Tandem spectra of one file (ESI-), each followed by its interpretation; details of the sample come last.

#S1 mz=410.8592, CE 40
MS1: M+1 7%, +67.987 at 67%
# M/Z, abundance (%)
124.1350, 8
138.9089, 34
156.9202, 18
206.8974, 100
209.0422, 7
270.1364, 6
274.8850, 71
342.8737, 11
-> Likely inorganic or metal-containing ion. Confidence 0.80. tR 659 s.

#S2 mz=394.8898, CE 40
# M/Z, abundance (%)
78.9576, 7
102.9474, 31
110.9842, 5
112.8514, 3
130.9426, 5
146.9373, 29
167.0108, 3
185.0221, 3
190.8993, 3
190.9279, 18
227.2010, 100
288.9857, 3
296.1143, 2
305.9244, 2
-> Likely inorganic or metal-containing ion. A better scan would help confirm this. Confidence 0.78. The spectrum may be mixed. tR 659 s.

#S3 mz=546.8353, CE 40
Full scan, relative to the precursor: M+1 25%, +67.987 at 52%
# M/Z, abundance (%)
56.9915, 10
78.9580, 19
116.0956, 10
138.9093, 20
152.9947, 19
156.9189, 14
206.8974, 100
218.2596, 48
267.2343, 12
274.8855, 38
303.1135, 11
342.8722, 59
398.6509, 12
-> Likely inorganic or metal-containing ion. Confidence 0.80. tR 659 s.

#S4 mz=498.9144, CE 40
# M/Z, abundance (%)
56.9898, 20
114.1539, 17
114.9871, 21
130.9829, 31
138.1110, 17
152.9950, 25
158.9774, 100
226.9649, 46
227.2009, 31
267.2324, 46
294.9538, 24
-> Likely inorganic or metal-containing ion. Confidence 0.80. The spectrum may be mixed. tR 659 s.

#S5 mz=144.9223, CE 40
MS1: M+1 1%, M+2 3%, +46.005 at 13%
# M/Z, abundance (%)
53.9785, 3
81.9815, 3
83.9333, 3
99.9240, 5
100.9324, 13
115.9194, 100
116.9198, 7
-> Probably not a sample metabolite as such: iron adduct ion, FeC2HO4-. Confidence 0.96. tR 660 s.

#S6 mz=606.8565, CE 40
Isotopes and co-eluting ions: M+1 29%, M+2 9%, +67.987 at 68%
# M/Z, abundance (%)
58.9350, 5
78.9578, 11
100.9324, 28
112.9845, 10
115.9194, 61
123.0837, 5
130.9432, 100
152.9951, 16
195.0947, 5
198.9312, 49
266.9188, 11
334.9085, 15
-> Likely inorganic or metal-containing ion. Confidence 0.80. tR 660 s.

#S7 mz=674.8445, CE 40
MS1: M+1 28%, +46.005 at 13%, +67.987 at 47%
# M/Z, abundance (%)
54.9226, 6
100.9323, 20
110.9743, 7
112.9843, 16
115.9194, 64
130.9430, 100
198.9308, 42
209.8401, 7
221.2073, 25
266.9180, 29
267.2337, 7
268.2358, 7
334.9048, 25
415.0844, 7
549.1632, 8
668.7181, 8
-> Likely inorganic or metal-containing ion. Confidence 0.80. tR 660 s.

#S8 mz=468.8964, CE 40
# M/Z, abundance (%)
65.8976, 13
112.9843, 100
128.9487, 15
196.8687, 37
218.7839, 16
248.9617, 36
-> Likely inorganic or metal-containing ion. Confidence 0.65. The spectrum may be mixed. tR 660 s.

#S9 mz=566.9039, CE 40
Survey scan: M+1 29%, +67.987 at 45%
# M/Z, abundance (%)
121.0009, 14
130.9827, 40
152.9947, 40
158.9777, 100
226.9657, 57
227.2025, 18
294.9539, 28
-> Likely inorganic or metal-containing ion. Confidence 0.80. tR 661 s.

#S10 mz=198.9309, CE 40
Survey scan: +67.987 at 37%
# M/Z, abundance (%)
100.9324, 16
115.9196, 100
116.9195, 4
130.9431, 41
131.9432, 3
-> Likely inorganic or metal-containing ion. Confidence 0.80. tR 661 s.

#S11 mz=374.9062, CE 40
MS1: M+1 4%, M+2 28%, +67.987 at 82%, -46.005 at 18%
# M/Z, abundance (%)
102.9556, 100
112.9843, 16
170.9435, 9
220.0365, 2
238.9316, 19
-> Probably not a sample metabolite as such: salt cluster ion, C5H5O10ClNa5-. Confidence 0.97. tR 661 s.

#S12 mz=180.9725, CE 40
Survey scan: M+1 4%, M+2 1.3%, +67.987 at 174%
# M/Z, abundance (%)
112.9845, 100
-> Likely inorganic or metal-containing ion. Confidence 0.65. tR 661 s.

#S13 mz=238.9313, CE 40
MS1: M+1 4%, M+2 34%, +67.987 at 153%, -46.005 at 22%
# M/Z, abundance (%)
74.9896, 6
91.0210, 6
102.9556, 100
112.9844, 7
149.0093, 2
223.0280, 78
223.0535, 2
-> Probably not a sample metabolite as such: salt cluster ion, C3H3O6ClNa3-. Confidence 0.93. tR 662 s.

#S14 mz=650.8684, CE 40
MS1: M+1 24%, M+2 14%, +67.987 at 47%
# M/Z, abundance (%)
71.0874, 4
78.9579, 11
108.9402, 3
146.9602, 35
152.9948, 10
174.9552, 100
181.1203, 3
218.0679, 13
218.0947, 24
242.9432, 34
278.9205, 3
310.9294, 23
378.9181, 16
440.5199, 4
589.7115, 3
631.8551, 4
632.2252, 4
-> Likely inorganic or metal-containing ion. Confidence 0.80. tR 662 s.

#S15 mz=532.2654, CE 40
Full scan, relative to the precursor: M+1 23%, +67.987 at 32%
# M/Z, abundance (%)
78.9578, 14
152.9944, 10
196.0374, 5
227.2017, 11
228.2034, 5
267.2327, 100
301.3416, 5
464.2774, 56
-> Tentatively the lipid LPE 17:1 (C22H44NO7P, [M-H+HCOONa]-). Another ion of the same compound would help confirm this. Confidence 0.54. tR 662 s.
Assigned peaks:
267.2327 C17H31O2-
227.2017 C14H27O2-
78.9578 O3P-

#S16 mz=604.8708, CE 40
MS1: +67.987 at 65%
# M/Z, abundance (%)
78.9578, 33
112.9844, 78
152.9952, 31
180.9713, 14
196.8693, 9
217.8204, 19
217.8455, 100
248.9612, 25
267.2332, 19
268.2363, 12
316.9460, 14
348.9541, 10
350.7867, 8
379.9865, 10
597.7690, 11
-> Likely inorganic or metal-containing ion. Confidence 0.65. tR 662 s.

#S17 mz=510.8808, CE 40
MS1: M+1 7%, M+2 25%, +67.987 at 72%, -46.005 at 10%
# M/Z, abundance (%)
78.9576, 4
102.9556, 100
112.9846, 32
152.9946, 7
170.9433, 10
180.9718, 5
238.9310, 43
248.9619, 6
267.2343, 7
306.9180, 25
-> Likely inorganic or metal-containing ion. Confidence 0.80. tR 662 s.

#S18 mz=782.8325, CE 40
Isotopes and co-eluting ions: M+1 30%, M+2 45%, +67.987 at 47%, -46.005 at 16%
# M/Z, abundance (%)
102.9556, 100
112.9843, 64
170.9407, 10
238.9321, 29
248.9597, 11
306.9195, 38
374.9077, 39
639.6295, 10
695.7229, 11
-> Probably not a sample metabolite as such: salt cluster ion, C11H11O22ClNa11-. Confidence 0.78. tR 662 s.

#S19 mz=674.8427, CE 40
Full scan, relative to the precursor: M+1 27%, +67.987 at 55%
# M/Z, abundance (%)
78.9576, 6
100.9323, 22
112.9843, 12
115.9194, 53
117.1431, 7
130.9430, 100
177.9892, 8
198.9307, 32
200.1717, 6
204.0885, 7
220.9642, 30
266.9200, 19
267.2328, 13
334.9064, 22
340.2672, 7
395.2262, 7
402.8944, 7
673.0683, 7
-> Likely inorganic or metal-containing ion. Confidence 0.80. tR 663 s.

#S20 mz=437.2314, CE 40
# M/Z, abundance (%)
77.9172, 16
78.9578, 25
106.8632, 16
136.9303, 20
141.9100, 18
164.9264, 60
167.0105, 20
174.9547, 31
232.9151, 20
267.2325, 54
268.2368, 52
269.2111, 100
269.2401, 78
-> Best ion formula, uncertain: C20H38O8P-. Another ion of the same compound would help confirm this. Confidence 0.77. The spectrum may be mixed. tR 663 s.
Assigned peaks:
269.2111 C16H29O3-
267.2325 C17H31O2-
167.0105 C4H8O5P-
78.9578 O3P-

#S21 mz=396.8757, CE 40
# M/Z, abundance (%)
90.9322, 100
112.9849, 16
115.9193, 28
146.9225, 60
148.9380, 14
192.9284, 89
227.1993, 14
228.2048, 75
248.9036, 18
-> Likely inorganic or metal-containing ion. Confidence 0.65. The spectrum may be mixed. tR 663 s.

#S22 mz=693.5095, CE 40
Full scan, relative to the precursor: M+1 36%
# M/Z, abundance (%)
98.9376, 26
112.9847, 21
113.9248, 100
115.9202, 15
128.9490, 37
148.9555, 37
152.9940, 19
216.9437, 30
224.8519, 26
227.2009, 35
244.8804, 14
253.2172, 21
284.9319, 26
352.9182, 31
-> Likely inorganic or metal-containing ion. Confidence 0.80. tR 663 s.

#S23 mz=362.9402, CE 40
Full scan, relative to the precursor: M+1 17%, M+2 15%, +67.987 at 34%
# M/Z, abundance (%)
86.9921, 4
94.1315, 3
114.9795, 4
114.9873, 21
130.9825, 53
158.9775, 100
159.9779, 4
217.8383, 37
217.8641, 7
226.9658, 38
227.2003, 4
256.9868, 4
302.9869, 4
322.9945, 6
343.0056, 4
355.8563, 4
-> Likely inorganic or metal-containing ion. Confidence 0.80. tR 663 s.

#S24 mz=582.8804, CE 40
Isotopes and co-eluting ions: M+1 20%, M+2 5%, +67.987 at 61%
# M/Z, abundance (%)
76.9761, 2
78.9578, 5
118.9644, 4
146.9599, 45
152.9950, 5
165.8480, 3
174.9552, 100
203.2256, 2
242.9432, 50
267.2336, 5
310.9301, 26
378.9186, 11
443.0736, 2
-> Likely inorganic or metal-containing ion. Confidence 0.80. tR 663 s.

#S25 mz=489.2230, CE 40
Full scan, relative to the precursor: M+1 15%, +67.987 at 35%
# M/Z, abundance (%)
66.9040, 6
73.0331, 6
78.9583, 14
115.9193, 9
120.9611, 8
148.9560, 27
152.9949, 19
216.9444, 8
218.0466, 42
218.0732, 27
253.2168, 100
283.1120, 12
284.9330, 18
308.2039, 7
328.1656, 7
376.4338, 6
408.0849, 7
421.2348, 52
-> Ion C21H39NaO9P-, likely [M-H+HCOONa]- of C20H39O7P; structure open. Another ion of the same compound would help confirm this. Confidence 0.75. tR 663 s.
Assigned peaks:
283.1120 C12H20NaO6-
253.2168 C16H29O2-
78.9583 O3P-

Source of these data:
Species: Edwardsiella tarda
Mass spectrometer: Agilent 6470A
Sample metadata: strain: ATCC 15947; medium: M9 minimal medium; time: 5 h; material: Bacterial cells; treatment: exogenous L-arginine; sample source: Wild-type
Project: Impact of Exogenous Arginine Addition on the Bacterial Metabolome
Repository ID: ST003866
